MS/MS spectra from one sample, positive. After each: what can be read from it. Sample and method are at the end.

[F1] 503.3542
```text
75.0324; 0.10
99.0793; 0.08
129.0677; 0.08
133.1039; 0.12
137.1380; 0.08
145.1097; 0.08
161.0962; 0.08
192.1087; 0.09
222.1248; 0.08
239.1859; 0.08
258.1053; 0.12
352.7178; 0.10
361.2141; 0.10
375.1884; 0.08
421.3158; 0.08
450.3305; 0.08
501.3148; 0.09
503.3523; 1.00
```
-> Ion formula probably C25H52NaO8+. Another ion of the same compound would help confirm this. Elutes at 6.2 min.

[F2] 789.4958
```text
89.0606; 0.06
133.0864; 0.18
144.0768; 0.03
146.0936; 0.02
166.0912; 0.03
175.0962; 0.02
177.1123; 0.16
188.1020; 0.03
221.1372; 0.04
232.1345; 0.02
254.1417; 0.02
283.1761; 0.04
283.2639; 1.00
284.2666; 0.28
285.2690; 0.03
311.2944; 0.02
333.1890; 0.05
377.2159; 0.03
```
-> Small ions: 133.0864 C6H13O3+, 89.0606 C4H9O2+. No confident formula. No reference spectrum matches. Elutes at 6.8 min.

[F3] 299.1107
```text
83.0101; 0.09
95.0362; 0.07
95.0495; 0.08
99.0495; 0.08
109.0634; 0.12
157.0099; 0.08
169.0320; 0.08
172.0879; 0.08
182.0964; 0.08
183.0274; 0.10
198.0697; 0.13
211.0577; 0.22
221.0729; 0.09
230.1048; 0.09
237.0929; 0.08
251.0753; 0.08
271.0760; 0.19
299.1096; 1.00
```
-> Composition C12H20NaO7+; not identified further. Another ion of the same compound would help confirm this. Elutes at 3.7 min.

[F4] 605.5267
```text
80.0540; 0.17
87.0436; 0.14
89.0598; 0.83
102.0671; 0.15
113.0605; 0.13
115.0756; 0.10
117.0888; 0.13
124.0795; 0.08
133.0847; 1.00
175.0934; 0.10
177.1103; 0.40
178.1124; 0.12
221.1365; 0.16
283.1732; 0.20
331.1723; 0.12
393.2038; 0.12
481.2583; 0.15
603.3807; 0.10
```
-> Small ions: 113.0605 C6H9O2+, 89.0598 C4H9O2+, 87.0436 C4H7O2+. No confident formula. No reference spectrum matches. Elutes at 4.4 min.

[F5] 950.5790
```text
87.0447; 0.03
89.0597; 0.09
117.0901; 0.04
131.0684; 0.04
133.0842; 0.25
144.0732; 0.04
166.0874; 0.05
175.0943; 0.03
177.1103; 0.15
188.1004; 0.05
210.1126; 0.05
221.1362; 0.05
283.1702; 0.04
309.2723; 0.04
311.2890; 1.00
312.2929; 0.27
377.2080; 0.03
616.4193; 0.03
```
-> Small ions: 166.0874 C9H12NO2+, 89.0597 C4H9O2+. No confident formula. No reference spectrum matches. Elutes at 7.1 min.

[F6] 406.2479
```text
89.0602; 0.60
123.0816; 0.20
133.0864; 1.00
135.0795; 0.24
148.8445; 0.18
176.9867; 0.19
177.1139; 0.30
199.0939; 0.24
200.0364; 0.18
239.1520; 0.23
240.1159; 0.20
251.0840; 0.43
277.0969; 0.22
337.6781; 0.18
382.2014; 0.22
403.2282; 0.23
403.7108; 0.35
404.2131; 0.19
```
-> Small ions: 133.0864 C6H13O3+, 89.0602 C4H9O2+. No confident formula. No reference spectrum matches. Elutes at 3.2 min.

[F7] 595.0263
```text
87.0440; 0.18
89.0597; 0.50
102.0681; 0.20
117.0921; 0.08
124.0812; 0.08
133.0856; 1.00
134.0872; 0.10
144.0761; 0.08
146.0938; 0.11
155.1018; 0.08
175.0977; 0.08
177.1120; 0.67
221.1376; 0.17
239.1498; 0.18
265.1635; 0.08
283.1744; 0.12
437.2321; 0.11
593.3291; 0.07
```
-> Small ions: 144.0761 C5H10N3O2+, 117.0921 C6H13O2+, 89.0597 C4H9O2+, 87.0440 C4H7O2+. No confident formula. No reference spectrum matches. Elutes at 4.4 min.

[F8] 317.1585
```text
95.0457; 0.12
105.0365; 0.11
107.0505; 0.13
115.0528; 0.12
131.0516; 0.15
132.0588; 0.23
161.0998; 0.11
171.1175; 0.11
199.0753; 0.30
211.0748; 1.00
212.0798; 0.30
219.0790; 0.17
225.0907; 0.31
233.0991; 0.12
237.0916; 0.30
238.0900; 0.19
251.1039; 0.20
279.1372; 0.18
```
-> Small ions: 171.1175 C13H15+. No confident formula. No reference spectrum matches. Elutes at 3.4 min.

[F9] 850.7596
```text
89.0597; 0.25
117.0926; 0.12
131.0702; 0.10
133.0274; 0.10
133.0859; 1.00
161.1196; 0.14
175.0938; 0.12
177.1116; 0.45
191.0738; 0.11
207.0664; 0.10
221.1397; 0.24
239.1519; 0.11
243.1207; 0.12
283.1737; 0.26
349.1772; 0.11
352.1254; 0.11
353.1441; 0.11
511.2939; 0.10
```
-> Small ions: 89.0597 C4H9O2+. No confident formula. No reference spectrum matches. Elutes at 4.4 min.

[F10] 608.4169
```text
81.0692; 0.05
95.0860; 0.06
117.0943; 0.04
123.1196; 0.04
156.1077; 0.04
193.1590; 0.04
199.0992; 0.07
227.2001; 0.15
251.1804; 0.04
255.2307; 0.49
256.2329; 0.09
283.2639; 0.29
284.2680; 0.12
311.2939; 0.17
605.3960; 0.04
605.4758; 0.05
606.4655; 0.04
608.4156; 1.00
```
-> Small ions: 95.0860 C7H11+, 81.0692 C6H9+. No confident formula. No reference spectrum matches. Elutes at 9.7 min.

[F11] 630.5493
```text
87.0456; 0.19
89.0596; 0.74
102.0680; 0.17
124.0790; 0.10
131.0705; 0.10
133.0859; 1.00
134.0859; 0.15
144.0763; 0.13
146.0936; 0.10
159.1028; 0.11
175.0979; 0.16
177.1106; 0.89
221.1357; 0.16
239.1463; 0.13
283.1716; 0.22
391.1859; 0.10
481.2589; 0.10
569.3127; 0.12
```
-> Small ions: 144.0763 C5H10N3O2+, 89.0596 C4H9O2+. No confident formula. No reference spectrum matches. Elutes at 4.5 min.

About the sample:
Sample origin: Homo sapiens
Instrument: maXis
Run details: extract: methanol 100%; treatment: immunosuppressant therapy after organ transplant; time: lab visit; method: reverse phase C18, ESI positive, maXis Impact HD; material: hand skin swab; clinical group: transplant recipients, chronic illness; side: Right
Study: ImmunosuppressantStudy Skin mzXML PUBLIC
